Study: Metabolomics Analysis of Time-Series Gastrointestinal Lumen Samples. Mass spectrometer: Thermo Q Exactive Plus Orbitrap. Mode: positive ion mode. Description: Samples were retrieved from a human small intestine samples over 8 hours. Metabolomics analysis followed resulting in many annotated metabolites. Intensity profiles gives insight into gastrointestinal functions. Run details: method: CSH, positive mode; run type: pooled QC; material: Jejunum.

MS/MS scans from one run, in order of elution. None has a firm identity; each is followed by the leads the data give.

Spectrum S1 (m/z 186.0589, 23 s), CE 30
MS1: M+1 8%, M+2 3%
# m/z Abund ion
1 93.058 1 C6H7N+•
2 106.066 6 C7H8N+ (CH4O2S lost)
3 126.055 1 C6H8NO2+ (C2H4S lost)
4 138.055 1 C7H8NO2+ (CH4S lost)
5 144.066 1
6 168.048 2 C8H10NOS+ (H2O lost)
7 186.059 100 C8H12NO2S+ (precursor)
Annotation: Best ion formula, uncertain: C8H12NO2S+. The call may need more than this one scan.

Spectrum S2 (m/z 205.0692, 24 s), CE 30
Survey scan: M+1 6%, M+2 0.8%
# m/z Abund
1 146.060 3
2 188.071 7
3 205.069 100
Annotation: Best ion formula, uncertain: C6H14NaO6+.

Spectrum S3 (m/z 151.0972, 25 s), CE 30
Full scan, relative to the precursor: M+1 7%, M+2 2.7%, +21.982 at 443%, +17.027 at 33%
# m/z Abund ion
1 89.060 100 C4H9O2+ (*CCOCCO)
2 107.071 4
3 133.086 2
4 151.098 4 C6H15O4+ (precursor)
Annotation: [M+H]+ of C6H14O4, probably Triethylene glycol, OCCOCCOCCO. Likely class: Organooxygen compounds.
Structure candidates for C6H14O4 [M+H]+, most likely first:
  Triethylene glycol, OCCOCCOCCO, p=0.81
  none of these, p=0.19

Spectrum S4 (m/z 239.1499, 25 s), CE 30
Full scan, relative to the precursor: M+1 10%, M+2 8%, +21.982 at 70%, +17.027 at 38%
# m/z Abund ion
1 89.060 100 C4H9O2+ (*CCOCCO)
2 107.071 4 C4H11O3+ (*OCCOCCO)
3 133.086 45 C6H13O3+ (*CCOCCOCCO)
4 144.081 11
5 151.097 4
6 177.113 5 C8H17O4+ (*CCOCCOCCOCCO)
7 195.124 2
8 239.151 12 C10H23O6+ (precursor)
Annotation: [M+H]+ of C10H22O6, probably pentaethylene glycol, OCCOCCOCCOCCOCCO.
Structure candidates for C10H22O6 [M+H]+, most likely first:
  pentaethylene glycol, OCCOCCOCCOCCOCCO, p=0.90
  none of these, p=0.10

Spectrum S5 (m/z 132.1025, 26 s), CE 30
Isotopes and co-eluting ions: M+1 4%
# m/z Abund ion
1 86.097 100 C5H12N+ (CH2O2 lost)
2 90.055 15 C3H8NO2+ (C3H6 lost)
3 132.102 7 C6H14NO2+ (precursor)
Annotation: Ion C6H14NO2+, likely [M+H]+ of C6H13NO2; structure open. Likely class: Carboxylic acids and derivatives.
Structure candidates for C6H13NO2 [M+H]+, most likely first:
  Isoleucine, CCC(C)C(N)C(=O)O, p=0.11
  Leucine, CC(C)CC(N)C(=O)O, p=0.04
  none of these, p=0.85

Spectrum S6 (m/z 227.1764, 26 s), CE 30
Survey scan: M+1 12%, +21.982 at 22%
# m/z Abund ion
1 83.086 4 C6H11+ (C6H12N2O2 lost)
2 90.977 4
3 100.112 100 C6H14N+ (C6H9NO2 lost)
4 209.166 30 C12H21N2O+ (H2O lost)
5 210.186 4
6 227.176 58 C12H23N2O2+ (precursor)
Annotation: Tentatively 1,8-diazacyclotetradecane-2,7-dione, O=C1CCCCC(=O)NCCCCCCN1 (C12H22N2O2, [M+H]+).
Structure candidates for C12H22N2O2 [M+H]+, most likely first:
  1,8-diazacyclotetradecane-2,7-dione, O=C1CCCCC(=O)NCCCCCCN1, p=0.65
  none of these, p=0.35

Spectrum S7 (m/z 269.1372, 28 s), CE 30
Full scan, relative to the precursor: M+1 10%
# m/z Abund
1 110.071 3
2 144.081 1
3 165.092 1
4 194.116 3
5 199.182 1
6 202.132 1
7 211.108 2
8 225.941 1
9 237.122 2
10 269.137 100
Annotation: Fragments with one fitting formula: 110.071 C5H8N3+. Commonly read as 110.071 (histidine immonium), though other structures fit.

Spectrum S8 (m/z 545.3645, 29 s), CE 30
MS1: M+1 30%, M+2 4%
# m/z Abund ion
1 126.022 10 C2H8NO3S+
2 201.164 5 C15H21+
3 207.113 5 C11H15N2O2+
4 208.064 4 C7H14NO4S+
5 215.180 4 C16H23+
6 226.119 3
7 321.258 5 C16H37N2O2S+
8 339.270 10
9 464.285 100 C26H42NO4S+ (C2H11NO2 lost)
10 482.293 5
11 527.349 5
12 545.359 15 C28H53N2O6S+ (precursor)
Annotation: Tentatively CCOC1CCC2(C)C(C1)CC(O)C1C2CCC2(C)C(C(C)CCC(=O)NCCS(=O)(=O)O)CCC12 or a related isomer (C28H49NO6S, [M+NH4]+). Likely class: Steroids and steroid derivatives.
Structure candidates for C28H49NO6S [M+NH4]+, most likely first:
  CCOC1CCC2(C)C(C1)CC(O)C1C2CCC2(C)C(C(C)CCC(=O)NCCS(=O)(=O)O)CCC12, p=0.38
  CCOC1CC2CC(O)CCC2(C)C2CCC3(C)C(C(C)CCC(=O)NCCS(=O)(=O)O)CCC3C12, p=0.25
  COC1CCC2(C)C(C1)CC(OC)C1C2CCC2(C)C(C(C)CCC(=O)NCCS(=O)(=O)O)CCC12, p=0.08
  none of these, p=0.29
